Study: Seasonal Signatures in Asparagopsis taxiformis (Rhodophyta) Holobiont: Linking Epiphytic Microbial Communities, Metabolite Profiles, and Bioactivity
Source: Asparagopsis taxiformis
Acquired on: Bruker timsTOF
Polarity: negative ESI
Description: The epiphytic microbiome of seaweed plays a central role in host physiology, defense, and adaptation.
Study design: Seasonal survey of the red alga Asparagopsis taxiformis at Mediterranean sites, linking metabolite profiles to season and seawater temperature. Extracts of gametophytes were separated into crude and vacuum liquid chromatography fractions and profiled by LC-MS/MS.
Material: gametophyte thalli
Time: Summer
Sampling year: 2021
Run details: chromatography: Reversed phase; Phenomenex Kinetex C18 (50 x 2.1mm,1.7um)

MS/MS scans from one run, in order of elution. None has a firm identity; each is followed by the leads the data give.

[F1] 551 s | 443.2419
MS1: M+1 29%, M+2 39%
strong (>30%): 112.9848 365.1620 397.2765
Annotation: Ion formula probably C20H40ClO8-. This ion alone may not settle the call. Some main peaks are unassigned, so the spectrum may be mixed.

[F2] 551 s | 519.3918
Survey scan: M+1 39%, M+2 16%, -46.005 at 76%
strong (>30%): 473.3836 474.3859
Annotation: Ion formula probably C28H55O8-.
Fragment ions: 473.3836 C27H53O6-

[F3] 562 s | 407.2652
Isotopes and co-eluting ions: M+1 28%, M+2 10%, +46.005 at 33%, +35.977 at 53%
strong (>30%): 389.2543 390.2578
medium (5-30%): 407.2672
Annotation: Ion formula probably C20H39O8-. A better scan would help confirm this.
Fragment ions: 407.2672 C20H39O8- precursor; 389.2543 C20H37O7-
